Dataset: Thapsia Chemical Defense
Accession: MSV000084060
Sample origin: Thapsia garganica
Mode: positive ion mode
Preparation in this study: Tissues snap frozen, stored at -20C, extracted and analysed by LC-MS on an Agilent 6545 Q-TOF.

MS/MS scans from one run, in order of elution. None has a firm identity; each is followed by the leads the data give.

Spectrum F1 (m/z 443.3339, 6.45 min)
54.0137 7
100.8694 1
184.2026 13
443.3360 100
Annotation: Best ion formula, uncertain: C23H48NaO6+. This scan alone may not settle the call.

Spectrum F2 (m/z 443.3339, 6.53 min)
154.1279 11
261.1298 26 C10H22NaO6+
385.2910 19
440.9224 10
441.7545 4
443.3329 100 C23H48NaO6+ (precursor)
Annotation: Best ion formula, uncertain: C23H48NaO6+. (p = 0.67).
Possible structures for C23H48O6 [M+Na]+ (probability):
2-[2-[2-[2-(2-tridecoxyethoxy)ethoxy]ethoxy]ethoxy]ethanol, CCCCCCCCCCCCCOCCOCCOCCOCCOCCO, p=0.15
none of these, p=0.85

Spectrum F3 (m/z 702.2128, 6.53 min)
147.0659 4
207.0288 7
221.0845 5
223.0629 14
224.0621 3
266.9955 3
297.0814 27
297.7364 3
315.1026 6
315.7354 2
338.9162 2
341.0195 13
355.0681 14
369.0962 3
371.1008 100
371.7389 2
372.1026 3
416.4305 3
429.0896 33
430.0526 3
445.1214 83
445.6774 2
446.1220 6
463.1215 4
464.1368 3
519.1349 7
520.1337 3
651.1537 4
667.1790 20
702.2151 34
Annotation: Reads as siloxane background ion. (p = 0.95)

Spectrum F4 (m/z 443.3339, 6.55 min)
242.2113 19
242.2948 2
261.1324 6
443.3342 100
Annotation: Best ion formula, uncertain: C23H48NaO6+. This scan alone may not settle the call.

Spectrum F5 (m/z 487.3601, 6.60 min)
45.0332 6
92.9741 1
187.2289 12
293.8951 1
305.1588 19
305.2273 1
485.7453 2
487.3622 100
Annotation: Best ion formula, uncertain: C25H52NaO7+. This scan alone may not settle the call.

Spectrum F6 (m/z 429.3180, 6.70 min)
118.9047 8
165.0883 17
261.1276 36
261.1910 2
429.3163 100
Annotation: The ion is C22H46NaO6+. This scan alone may not settle the call.

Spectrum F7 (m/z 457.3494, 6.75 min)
45.0335 86 C2H5O+
45.0594 7
311.1843 19
369.2258 6
457.3503 100 C24H50NaO6+ (precursor)
Annotation: Best ion formula, uncertain: C24H50NaO6+. This scan alone may not settle the call. (p = 0.74).
Possible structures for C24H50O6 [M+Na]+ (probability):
CCCCCCCCCCCCCCOCCOCCOCCOCCOCCO, p=0.14
none of these, p=0.86

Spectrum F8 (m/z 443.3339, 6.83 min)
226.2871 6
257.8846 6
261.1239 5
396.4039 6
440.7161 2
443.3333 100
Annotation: The ion is C23H48NaO6+. This scan alone may not settle the call.

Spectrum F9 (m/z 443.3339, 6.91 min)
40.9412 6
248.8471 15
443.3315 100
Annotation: Best ion formula, uncertain: C23H48NaO6+. This scan alone may not settle the call.

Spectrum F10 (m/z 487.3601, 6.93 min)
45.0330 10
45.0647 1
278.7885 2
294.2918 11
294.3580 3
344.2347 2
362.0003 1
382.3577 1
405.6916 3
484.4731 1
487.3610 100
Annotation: Best ion formula, uncertain: C25H52NaO7+. This scan alone may not settle the call.

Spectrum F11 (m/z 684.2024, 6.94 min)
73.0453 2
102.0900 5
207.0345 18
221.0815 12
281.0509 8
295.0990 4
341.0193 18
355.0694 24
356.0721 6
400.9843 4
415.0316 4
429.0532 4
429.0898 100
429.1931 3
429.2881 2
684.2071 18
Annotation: Reads as siloxane background ion. (p = 0.95)

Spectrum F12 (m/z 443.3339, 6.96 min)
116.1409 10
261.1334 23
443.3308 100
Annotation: Best ion formula, uncertain: C23H48NaO6+. This scan alone may not settle the call.

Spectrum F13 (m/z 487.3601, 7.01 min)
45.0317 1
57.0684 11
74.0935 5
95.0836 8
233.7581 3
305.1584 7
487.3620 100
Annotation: Best ion formula, uncertain: C25H52NaO7+. This scan alone may not settle the call.

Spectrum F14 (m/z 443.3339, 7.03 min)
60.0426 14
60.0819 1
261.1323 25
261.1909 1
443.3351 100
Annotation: Best ion formula, uncertain: C23H48NaO6+. This scan alone may not settle the call.

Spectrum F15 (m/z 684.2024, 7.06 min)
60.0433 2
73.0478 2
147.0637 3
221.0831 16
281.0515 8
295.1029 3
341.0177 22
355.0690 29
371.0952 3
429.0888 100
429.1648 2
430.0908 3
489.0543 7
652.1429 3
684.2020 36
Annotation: Reads as siloxane background ion. (p = 0.95)

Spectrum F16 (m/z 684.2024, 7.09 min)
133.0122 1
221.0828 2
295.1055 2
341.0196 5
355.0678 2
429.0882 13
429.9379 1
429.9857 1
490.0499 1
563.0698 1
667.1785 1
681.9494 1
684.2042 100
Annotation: Reads as siloxane background ion. (p = 0.95)
